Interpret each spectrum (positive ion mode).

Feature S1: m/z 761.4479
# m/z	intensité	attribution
149.020	2
230.992	6
249.003	5	C6H10NaO7S+
285.241	6	C17H33O3+
307.223	5	C17H32NaO3+
325.234	41	C17H34NaO4+
341.051	3
385.177	14
386.181	3
399.192	15
400.194	2
535.431	100	C31H60NaO5+
536.434	12
551.248	3
Call: Tentatively the lipid SQDG 28:0 (C37H70O12S, [M+Na]+). Retention 732 s.

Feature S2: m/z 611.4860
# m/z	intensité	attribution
115.086	3
255.231	3	C16H31O2+
256.235	1
283.262	13	C18H35O2+
284.266	4
311.294	1	C20H39O2+
351.300	1
352.284	1
369.310	1
611.484	100	C36H67O7+ (precursor)
Call: Best ion formula, uncertain: C36H67O7+. Another ion of the same compound would help confirm this. Retention 778 s.

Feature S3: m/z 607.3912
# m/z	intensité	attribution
71.085	4	C5H11+
321.125	3
327.077	8	C18H16O4P+
397.155	35	C23H26O4P+
467.233	96	C28H36O4P+
537.311	100	C33H46O4P+ (loss of C5H10)
Call: Likely formula C38H55O4P ([M+H]+, ion C38H56O4P+). Class: Organic phosphoric acids and derivatives. Retention 783 s.
Chance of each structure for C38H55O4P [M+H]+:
  CCC(C)(C)c1ccc(OP(=O)(Oc2ccccc2)Oc2ccc(C(C)(C)CC)cc2C(C)(C)CC)c(C(C)(C)CC)c1 (in silico), p=10%
  CCC(C)(C)c1ccc(OP(=O)(Oc2ccc(C(C)(C)CC)cc2)Oc2ccc(C(C)(C)CC)cc2C(C)(C)CC)cc1 (in silico), p=6%
  something else, p=84%

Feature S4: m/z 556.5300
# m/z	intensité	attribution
56.076	2
60.044	5	C2H6NO+
81.069	4
83.085	4	C6H11+
89.059	14
91.891	3
95.085	5	C7H11+
97.040	2
97.101	3
109.100	4	C8H13+
123.132	2
133.085	23
145.925	2
177.111	3
224.077	2
240.267	4
252.268	20	C17H34N+
254.246	17	C16H32NO+
254.283	3
266.284	26	C18H36N+
268.261	9
270.278	34	C17H36NO+
284.294	57	C18H38NO+
288.287	6
296.256	4
300.856	2
302.305	9	C18H40NO2+
305.729	3
311.293	5	C20H39O2+
312.287	6
326.307	10
354.260	3
502.491	4
520.506	41	C34H66NO2+ (loss of 2 H2O)
538.518	100	C34H68NO3+ (loss of H2O)
Call: Likely formula C34H69NO4 ([M+H]+, ion C34H70NO4+). Class: Sphingolipids. Retention 793 s.

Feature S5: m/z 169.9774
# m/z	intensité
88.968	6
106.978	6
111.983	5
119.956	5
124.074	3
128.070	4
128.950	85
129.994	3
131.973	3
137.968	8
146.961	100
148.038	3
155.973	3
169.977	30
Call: Likely inorganic or metal-containing ion. Retention 839 s.

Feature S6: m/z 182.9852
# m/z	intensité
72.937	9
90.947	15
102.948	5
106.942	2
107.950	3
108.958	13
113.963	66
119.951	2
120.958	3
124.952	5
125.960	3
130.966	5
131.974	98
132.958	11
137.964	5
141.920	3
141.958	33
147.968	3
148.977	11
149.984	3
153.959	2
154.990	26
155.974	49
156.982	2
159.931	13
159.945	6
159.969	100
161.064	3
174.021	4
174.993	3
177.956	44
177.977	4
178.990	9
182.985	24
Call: Likely inorganic or metal-containing ion. Retention 839 s.

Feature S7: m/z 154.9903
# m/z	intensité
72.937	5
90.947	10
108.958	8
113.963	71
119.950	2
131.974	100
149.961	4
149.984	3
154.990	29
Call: Likely inorganic or metal-containing ion. Retention 840 s.

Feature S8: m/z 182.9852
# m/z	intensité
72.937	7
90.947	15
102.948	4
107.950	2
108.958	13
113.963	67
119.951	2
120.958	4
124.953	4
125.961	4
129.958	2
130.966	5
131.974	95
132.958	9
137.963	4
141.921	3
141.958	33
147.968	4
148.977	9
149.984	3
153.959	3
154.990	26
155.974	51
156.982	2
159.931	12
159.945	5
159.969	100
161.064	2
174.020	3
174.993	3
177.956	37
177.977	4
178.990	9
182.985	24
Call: Likely inorganic or metal-containing ion. Retention 840 s.

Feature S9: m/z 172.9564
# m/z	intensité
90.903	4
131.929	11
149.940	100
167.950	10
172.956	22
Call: Likely inorganic or metal-containing ion. Retention 841 s.

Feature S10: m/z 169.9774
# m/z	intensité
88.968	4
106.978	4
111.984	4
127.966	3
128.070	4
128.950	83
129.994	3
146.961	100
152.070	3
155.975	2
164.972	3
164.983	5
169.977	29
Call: Likely inorganic or metal-containing ion. Retention 842 s.

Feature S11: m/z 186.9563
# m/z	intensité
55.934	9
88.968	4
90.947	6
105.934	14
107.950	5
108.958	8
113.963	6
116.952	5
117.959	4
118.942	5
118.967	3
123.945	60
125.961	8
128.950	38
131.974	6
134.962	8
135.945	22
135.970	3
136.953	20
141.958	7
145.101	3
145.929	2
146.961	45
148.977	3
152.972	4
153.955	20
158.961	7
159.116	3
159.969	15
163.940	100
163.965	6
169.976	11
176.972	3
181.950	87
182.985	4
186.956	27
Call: Likely inorganic or metal-containing ion. Retention 844 s.

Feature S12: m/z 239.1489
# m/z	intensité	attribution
89.059	100	C4H9O2+
97.066	2
107.070	8	C4H11O3+
130.086	8
133.085	74
135.970	3
139.076	3
151.095	8	C6H15O4+ (loss of C4H8O2)
151.112	3
177.112	7	C8H17O4+ (loss of C2H6O2)
179.107	6
193.086	3
193.121	2
195.122	4
197.118	3
211.112	4
221.115	9
221.154	5
233.895	3
239.145	28	C10H23O6+ (precursor)
Call: [M+H]+ of C10H22O6; a weak lead is pentaethylene glycol, OCCOCCOCCOCCOCCO or something close to it. This scan alone may not settle the call. Retention 844 s.
Chance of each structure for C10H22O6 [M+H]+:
  pentaethylene glycol, OCCOCCOCCOCCOCCO, p=40%
  something else, p=60%

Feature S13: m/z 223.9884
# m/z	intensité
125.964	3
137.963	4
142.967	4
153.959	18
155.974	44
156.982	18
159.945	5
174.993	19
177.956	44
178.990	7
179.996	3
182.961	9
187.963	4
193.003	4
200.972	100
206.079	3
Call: Likely inorganic or metal-containing ion. Retention 844 s.

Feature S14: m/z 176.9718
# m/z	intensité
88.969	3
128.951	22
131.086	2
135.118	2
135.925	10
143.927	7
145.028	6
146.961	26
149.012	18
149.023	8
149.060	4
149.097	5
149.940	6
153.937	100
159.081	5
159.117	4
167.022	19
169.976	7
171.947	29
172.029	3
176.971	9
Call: Likely inorganic or metal-containing ion. Retention 846 s.

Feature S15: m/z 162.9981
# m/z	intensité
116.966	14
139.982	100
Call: Likely inorganic or metal-containing ion. Retention 848 s.

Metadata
Source given for the study: environmental samples
Acquired on: LTQ Orbitrap Elite
Study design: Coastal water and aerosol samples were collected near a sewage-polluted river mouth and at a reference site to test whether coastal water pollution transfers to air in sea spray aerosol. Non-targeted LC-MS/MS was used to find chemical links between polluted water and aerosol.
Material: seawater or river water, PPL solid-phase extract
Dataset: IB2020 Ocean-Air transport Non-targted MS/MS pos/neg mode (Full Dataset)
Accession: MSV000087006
